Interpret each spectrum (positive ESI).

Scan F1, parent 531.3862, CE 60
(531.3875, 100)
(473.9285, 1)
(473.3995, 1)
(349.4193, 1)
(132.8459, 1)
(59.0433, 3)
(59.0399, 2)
Ion formula C27H56NaO8+; adduct and structure open. Another ion of the same compound would help confirm this. RT = 635 s

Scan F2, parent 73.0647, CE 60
(73.0649, 100) "C4H9O+ (precursor)"
(58.0415, 5)
(57.0336, 1)
(55.0545, 39) "C4H7+"
(53.0389, 2)
Ion C4H9O+, likely [M+H]+ of C4H8O; structure open. Estimated probability 0.95. RT = 635 s.
Candidates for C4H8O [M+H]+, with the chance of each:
Butanone, CCC(C)=O, p=33%
2-methylpropanal, CC(C)C=O, p=11%
not listed, p=56%

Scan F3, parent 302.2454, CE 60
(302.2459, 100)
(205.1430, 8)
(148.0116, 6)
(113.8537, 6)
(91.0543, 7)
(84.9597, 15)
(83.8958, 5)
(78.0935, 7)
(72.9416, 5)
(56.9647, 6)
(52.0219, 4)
Ion formula C18H33NNaO+; adduct and structure open. Another ion of the same compound would help confirm this. RT = 637 s

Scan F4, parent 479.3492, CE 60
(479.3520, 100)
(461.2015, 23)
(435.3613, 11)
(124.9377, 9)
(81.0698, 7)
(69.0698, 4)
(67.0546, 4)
Ion formula C30H48NaO3+; adduct and structure open. Another ion of the same compound would help confirm this. RT = 638 s

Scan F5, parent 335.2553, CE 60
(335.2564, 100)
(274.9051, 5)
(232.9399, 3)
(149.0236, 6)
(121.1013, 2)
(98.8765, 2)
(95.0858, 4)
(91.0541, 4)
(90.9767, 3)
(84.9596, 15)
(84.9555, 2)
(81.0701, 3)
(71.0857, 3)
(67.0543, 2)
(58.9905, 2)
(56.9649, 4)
By mass alone: 121.1013 C9H13+, 95.0858 C7H11+, 91.0541 C7H7+, 81.0701 C6H9+, 71.0857 C5H11+, 67.0543 C5H7+. RT = 640 s

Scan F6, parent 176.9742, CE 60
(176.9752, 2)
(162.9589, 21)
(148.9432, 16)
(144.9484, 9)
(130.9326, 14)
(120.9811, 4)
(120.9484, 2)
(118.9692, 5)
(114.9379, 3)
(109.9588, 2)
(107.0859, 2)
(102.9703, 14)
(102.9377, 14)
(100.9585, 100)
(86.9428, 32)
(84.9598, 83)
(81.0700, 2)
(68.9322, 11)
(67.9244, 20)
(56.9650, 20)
Likely inorganic or metal-containing ion. Estimated probability 0.80. RT = 640 s

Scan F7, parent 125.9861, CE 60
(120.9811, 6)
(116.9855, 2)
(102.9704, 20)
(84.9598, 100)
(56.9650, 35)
Reads as calcium adduct ion (CaC3H4NO2+). Estimated probability 0.65. RT = 641 s

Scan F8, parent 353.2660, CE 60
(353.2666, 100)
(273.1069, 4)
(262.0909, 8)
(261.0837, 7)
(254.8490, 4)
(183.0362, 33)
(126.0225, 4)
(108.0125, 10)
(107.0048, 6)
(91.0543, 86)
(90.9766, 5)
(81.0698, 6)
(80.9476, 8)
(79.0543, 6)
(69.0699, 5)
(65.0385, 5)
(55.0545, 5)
By mass alone: 91.0543 C7H7+, 81.0698 C6H9+, 79.0543 C6H7+, 69.0699 C5H9+, 65.0385 C5H5+, 55.0545 C4H7+. RT = 641 s

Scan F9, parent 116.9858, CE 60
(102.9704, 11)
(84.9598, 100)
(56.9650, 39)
Likely inorganic or metal-containing ion. Estimated probability 0.80. RT = 642 s

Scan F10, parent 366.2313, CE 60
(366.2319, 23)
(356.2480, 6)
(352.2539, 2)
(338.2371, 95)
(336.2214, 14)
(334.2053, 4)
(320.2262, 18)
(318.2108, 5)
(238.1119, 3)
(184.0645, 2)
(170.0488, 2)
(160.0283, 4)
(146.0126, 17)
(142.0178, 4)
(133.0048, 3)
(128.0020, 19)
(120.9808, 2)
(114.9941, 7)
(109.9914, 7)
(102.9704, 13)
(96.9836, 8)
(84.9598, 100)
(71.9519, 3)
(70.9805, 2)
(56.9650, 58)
Mass differences fit CO to 338.2371, CH2O to 336.2214, CH2O2 to 320.2262. RT = 643 s

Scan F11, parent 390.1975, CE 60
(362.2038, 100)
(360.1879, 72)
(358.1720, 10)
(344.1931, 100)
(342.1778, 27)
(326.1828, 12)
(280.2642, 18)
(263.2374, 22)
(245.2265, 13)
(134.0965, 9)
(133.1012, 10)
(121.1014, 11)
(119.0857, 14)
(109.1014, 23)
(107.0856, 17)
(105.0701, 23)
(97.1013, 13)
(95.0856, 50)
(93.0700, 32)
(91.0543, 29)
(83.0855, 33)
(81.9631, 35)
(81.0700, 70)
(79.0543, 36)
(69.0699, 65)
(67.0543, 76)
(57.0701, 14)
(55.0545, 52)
Mass differences fit CO to 362.2038, CH2O to 360.1879, CH2O2 to 344.1931, CH2O2 + H2O to 326.1828. By mass alone: 134.0965 C9H12N+, 133.1012 C10H13+, 121.1014 C9H13+, 119.0857 C9H11+, 109.1014 C8H13+, 107.0856 C8H11+, 105.0701 C8H9+, 97.1013 C7H13+, 95.0856 C7H11+, 93.0700 C7H9+, 91.0543 C7H7+, 83.0855 C6H11+, 81.0700 C6H9+, 79.0543 C6H7+, 69.0699 C5H9+, 67.0543 C5H7+, 57.0701 C4H9+, 55.0545 C4H7+. RT = 644 s

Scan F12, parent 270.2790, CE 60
(270.2795, 100) "C17H36NO+ (precursor)"
(130.1229, 1) "C7H16NO+"
(116.1071, 3) "C6H14NO+"
(102.0915, 8) "C5H12NO+"
(100.0759, 1) "C5H10NO+"
(97.1013, 1) "C7H13+"
(97.0648, 1)
(95.0855, 1) "C7H11+"
(93.0698, 1)
(88.0757, 17) "C4H10NO+"
(86.0599, 1) "C4H8NO+"
(85.1014, 1) "C6H13+"
(85.0648, 1) "C5H9O+"
(83.0856, 2) "C6H11+"
(81.0699, 1) "C6H9+"
(74.0601, 6) "C3H8NO+"
(72.0807, 1)
(72.0444, 1) "C3H6NO+"
(71.0855, 4) "C5H11+"
(71.0492, 2) "C4H7O+"
(69.0699, 4) "C5H9+"
(67.0543, 1) "C5H7+"
(57.0701, 15) "C4H9+"
(57.0336, 1) "C3H5O+"
(55.0544, 2) "C4H7+"
(55.0180, 1) "C3H3O+"
(53.0024, 1)
Tentatively Heptadecanamide, CCCCCCCCCCCCCCCCC(N)=O or a related isomer (C17H35NO, [M+H]+). Class: Fatty Acyls. Estimated probability 0.58. RT = 646 s.
Candidates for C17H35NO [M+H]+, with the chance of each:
Heptadecanamide, CCCCCCCCCCCCCCCCC(N)=O, p=58%
not listed, p=42%

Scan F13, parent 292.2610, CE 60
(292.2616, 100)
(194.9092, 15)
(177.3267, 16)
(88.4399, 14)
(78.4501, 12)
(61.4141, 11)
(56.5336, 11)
Ion formula C17H35NNaO+; adduct and structure open. Another ion of the same compound would help confirm this. RT = 646 s

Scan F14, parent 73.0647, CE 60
(73.0649, 100) "C4H9O+ (precursor)"
(58.0415, 4)
(57.0337, 1)
(55.0545, 32) "C4H7+"
(53.0389, 2)
(53.0025, 1)
Ion C4H9O+, likely [M+H]+ of C4H8O; structure open. Estimated probability 0.95. RT = 647 s.
Candidates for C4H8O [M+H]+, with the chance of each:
Butanone, CCC(C)=O, p=33%
2-methylpropanal, CC(C)C=O, p=11%
not listed, p=56%

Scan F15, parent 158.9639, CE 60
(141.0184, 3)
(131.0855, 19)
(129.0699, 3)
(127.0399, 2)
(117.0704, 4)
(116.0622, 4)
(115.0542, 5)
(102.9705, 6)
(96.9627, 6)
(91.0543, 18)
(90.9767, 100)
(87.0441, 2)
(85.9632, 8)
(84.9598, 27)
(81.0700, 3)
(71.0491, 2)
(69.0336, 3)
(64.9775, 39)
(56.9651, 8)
Likely inorganic or metal-containing ion. Estimated probability 0.80. RT = 647 s

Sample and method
Source: Cormus domestica
Instrument: Thermo Q Exactive Orbitrap
Preparation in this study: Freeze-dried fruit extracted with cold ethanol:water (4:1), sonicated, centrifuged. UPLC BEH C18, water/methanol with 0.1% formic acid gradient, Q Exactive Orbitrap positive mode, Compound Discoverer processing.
Method: positive mode, data-dependent top5 MS2
Time: T1 (harvest ripening stage 1)
Material: fruit
Extract: ethanol:water 4:1
Sample: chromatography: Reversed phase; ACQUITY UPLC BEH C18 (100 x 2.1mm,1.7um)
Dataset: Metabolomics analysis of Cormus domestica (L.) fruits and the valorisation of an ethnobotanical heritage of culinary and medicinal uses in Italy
